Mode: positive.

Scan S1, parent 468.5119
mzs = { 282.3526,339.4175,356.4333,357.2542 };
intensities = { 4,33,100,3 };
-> The ion is C31H66NO+. This scan alone may not settle the call. Some main peaks are unassigned, so the spectrum may be mixed. Eluted at 69.4 min.

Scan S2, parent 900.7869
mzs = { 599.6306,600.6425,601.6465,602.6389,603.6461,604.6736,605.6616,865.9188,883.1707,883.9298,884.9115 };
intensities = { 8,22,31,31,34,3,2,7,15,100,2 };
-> Best ion formula, uncertain: C57H104NO6+. The selected precursor is its M+2 isotope peak. Eluted at 69.5 min.

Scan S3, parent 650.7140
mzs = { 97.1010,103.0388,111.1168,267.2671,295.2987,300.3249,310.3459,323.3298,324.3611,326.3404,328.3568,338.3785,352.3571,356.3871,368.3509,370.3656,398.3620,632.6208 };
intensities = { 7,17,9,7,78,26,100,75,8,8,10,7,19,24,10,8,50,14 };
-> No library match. Candidate ion formulas, none certain: C44H92NO+, score 0.31. By mass alone: 111.1168 C8H15+, 103.0388 C4H7O3+, 97.1010 C7H13+. Eluted at 69.6 min.

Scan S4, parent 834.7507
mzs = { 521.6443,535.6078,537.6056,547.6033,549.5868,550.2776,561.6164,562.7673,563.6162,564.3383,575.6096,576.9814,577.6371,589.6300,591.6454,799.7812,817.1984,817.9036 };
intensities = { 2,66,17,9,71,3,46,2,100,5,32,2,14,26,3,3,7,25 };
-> Best ion formula, uncertain: C52H100NO6+. Eluted at 69.7 min.

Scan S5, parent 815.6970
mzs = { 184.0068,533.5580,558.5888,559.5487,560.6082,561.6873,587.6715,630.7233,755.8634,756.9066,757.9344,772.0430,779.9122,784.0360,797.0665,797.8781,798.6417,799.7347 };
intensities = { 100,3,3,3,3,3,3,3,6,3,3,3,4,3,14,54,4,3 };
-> Best ion formula, uncertain: C47H96N2O6P+. Eluted at 69.8 min.

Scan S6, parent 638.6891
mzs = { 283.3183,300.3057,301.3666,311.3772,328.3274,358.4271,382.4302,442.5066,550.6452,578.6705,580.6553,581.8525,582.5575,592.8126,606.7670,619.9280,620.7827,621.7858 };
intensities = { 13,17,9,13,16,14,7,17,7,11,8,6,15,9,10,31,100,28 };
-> Reads as inorganic or metal-containing ion. Eluted at 69.8 min.

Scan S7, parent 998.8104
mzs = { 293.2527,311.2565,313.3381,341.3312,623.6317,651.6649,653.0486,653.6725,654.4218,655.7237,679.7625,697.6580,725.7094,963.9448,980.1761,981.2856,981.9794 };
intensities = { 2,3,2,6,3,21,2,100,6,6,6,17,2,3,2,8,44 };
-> Best ion formula, uncertain: C65H108NO6+. This scan alone may not settle the call. Eluted at 69.8 min.

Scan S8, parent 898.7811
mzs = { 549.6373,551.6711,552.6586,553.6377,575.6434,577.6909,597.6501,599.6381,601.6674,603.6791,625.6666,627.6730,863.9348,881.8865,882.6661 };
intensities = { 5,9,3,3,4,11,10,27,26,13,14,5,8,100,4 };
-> Best ion formula, uncertain: C57H104NO6+. Some main peaks are unassigned, so the spectrum may be mixed. Eluted at 69.9 min.

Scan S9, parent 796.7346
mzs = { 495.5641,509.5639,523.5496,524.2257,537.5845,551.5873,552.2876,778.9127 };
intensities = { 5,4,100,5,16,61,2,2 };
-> Best ion formula, uncertain: C49H98NO6+. This scan alone may not settle the call. Eluted at 69.9 min.

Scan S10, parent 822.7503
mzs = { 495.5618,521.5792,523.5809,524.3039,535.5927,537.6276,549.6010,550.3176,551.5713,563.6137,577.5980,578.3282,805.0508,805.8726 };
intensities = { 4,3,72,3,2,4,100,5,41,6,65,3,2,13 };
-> The ion is C51H100NO6+. This scan alone may not settle the call. Eluted at 69.9 min.

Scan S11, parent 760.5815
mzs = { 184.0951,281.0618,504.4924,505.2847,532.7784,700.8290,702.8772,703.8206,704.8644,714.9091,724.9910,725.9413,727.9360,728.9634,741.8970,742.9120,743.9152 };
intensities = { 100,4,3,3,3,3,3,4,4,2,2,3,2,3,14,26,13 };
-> Best ion formula, uncertain: C42H83NO8P+. This scan alone may not settle the call. Eluted at 69.9 min.

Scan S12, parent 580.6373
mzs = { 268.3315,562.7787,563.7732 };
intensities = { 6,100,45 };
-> Reads as inorganic or metal-containing ion. This scan alone may not settle the call. Eluted at 70.0 min.

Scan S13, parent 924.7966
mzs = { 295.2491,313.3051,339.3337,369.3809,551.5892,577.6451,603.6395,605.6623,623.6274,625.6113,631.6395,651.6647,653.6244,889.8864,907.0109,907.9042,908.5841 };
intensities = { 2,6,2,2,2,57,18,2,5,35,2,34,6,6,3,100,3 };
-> Best ion formula, uncertain: C59H106NO6+. Eluted at 70.1 min.

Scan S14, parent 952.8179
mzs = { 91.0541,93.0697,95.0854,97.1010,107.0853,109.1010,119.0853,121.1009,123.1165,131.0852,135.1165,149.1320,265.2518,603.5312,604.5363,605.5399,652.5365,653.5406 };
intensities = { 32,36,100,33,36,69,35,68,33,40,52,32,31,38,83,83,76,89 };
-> Best ion formula, uncertain: C61H108NO6+. Eluted at 70.2 min.

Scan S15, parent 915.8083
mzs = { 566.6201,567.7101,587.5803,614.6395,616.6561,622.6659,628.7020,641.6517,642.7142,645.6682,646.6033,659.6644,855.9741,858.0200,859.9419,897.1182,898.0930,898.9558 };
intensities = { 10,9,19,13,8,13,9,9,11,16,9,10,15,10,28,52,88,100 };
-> Best ion formula, uncertain: C57H107N2O6+. This ion alone may not settle the call. Eluted at 70.2 min.

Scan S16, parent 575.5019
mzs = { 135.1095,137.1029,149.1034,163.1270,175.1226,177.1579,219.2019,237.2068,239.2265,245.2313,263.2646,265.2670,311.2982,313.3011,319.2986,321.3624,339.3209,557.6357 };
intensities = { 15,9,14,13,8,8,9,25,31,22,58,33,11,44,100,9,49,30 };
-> Best ion formula, uncertain: C37H67O4+. Eluted at 70.3 min.

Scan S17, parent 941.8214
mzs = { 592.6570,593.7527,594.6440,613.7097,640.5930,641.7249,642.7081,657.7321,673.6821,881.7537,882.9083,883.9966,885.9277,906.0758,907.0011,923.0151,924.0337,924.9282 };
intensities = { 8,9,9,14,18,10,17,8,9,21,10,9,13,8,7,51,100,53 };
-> Best ion formula, uncertain: C59H109N2O6+. This ion alone may not settle the call. Eluted at 70.3 min.

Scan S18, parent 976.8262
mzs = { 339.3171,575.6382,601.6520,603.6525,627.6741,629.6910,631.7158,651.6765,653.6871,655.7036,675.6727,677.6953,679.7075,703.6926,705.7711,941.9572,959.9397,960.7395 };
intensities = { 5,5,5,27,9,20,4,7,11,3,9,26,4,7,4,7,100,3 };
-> Best ion formula, uncertain: C63H108NO6+. The selected precursor is its M+2 isotope peak. Eluted at 70.3 min.

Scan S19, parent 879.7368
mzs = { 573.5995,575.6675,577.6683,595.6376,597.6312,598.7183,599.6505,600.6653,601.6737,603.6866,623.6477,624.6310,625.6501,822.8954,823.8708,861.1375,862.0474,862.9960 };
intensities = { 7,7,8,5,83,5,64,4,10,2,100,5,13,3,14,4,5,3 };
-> Best ion formula, uncertain: C57H99O6+. Eluted at 70.3 min.
Peak assignments: m/z 595.6376 C40H83O2+; m/z 597.6312 C43H81+; m/z 599.6505 C43H83+; m/z 623.6477 C45H83+

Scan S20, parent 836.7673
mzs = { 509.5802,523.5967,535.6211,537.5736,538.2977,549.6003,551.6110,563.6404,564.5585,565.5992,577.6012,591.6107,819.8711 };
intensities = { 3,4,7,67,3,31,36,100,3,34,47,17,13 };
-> The ion is C52H102NO6+. This scan alone may not settle the call. Eluted at 70.4 min.

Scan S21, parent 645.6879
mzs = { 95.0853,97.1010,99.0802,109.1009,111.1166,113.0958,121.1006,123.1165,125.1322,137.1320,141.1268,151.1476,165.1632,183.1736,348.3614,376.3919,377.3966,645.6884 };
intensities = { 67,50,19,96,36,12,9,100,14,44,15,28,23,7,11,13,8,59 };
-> Best ion formula, uncertain: C45H89O+. Eluted at 70.5 min.
Peak assignments: m/z 95.0853 C7H11+; m/z 97.1010 C7H13+; m/z 99.0802 C6H11O+; m/z 109.1009 C8H13+; m/z 111.1166 C8H15+; m/z 113.0958 C7H13O+; m/z 121.1006 C9H13+; m/z 123.1165 C9H15+; m/z 125.1322 C9H17+; m/z 137.1320 C10H17+; m/z 141.1268 C9H17O+; m/z 151.1476 C11H19+; m/z 165.1632 C12H21+; m/z 183.1736 C12H23O+; m/z 645.6884 C45H89O+ precursor

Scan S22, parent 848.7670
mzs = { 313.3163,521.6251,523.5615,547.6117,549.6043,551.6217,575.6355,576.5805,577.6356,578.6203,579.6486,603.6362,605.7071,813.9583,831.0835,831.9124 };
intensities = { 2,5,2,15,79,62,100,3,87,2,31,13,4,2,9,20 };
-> The ion is C53H102NO6+. This scan alone may not settle the call. Eluted at 70.5 min.

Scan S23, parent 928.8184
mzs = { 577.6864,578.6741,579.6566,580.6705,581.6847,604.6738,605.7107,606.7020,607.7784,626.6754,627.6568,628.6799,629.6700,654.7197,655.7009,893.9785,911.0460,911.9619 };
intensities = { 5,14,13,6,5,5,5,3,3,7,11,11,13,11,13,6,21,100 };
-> Best ion formula, uncertain: C59H108NO6+. The selected precursor is its M+2 isotope peak. Eluted at 70.7 min.

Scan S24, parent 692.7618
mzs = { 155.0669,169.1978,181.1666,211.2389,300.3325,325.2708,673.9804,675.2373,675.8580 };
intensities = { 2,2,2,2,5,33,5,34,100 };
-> Reads as inorganic or metal-containing ion. This scan alone may not settle the call. Eluted at 70.7 min.

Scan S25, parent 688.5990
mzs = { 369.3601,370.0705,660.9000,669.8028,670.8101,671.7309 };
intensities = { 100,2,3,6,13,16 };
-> Best ion formula, uncertain: C47H78NO2+. Eluted at 70.7 min.

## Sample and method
Sample origin: Homo sapiens
Acquired on: LTQ Orbitrap Velos
Study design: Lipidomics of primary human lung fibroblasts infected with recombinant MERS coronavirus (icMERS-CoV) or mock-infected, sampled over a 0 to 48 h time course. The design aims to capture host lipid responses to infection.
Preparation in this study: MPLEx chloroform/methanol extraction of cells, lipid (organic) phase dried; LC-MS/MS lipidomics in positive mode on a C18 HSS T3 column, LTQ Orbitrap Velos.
Run details: time: 24 h; material: primary lung fibroblasts; method: lipidomics LC-MS/MS, HSST3 column, positive mode; treatment: mock infection (control)
Title: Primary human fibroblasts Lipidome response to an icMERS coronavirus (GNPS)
